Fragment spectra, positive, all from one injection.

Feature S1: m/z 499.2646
strong (>30%): 453.2610 [C26H38NaO5+ (CH2O2 lost)]
medium (5-30%): 445.2284 454.2632 455.2624 471.2698 [C26H40NaO6+ (CO lost)]
weak (<5%): 245.1156 261.1881 283.1270 376.6794 431.7383 435.2515 437.2513 447.2348 451.2363 454.3097
Assignment: Ion formula probably C27H40NaO7+. This scan alone may not settle the call. Confidence 0.81. Eluted at 4.9 min.

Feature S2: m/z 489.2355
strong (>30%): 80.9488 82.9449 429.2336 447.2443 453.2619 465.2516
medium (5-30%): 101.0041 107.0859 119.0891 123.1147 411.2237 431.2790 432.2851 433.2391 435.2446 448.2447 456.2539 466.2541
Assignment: By mass alone: 107.0859 C8H11+. Eluted at 4.9 min.

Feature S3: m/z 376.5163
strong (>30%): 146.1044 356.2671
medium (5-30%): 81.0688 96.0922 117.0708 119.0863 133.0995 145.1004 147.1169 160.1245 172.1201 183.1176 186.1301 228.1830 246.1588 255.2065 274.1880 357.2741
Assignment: By mass alone: 147.1169 C11H15+, 119.0863 C9H11+, 117.0708 C9H9+. Eluted at 5.0 min.

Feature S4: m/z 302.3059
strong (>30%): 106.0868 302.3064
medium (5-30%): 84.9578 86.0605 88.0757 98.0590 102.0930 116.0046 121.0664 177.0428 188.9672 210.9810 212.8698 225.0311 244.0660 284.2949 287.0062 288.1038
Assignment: The ion is C18H40NO2+. Eluted at 5.1 min.

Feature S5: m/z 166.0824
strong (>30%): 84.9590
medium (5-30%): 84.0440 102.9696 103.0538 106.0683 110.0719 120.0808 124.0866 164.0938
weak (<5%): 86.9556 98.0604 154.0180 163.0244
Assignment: By mass alone: 84.0440 C4H6NO+. Eluted at 5.2 min.

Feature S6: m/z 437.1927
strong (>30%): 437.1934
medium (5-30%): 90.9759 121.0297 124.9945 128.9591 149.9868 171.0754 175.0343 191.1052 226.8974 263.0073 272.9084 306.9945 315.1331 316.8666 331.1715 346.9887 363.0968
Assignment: Ion formula probably C24H30NaO6+. This scan alone may not settle the call. Eluted at 5.5 min.

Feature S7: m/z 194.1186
strong (>30%): 107.0484 [C7H7O+ (C4H9NO lost)] 135.0450 [C8H7O2+ (C3H9N lost)]
medium (5-30%): 84.9378 91.0261 95.0297 97.9910 98.0594 [C5H8NO+ (C6H8O lost)] 102.9477 105.0003 108.0479 136.0466 165.1357 166.1557 179.0415
Assignment: The ion is C11H16NO2+. This scan alone may not settle the call. Confidence 0.96. Eluted at 5.7 min.
Structure candidates for C11H16NO2 [M]+, most likely first: 0.30 (4-carboxyphenyl)methyl-trimethylazanium, C[N+](C)(C)Cc1ccc(C(=O)O)cc1; 0.70 other

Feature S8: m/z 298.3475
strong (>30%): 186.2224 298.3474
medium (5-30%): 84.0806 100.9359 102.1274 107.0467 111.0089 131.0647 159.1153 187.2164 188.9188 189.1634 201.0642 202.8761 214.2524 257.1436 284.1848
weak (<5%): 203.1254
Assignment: The ion is C20H44N+. Eluted at 5.8 min.

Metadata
Organism or sample type: Cutibacterium acnes
Acquired on: maXis
Study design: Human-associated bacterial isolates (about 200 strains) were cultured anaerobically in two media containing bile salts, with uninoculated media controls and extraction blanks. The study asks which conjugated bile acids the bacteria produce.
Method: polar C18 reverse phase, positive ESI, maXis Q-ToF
Strain: Propionibacterium acnes HL007PA1
Time: 72 h anaerobic incubation
Material: bacterial culture
Extract: methanol
Medium: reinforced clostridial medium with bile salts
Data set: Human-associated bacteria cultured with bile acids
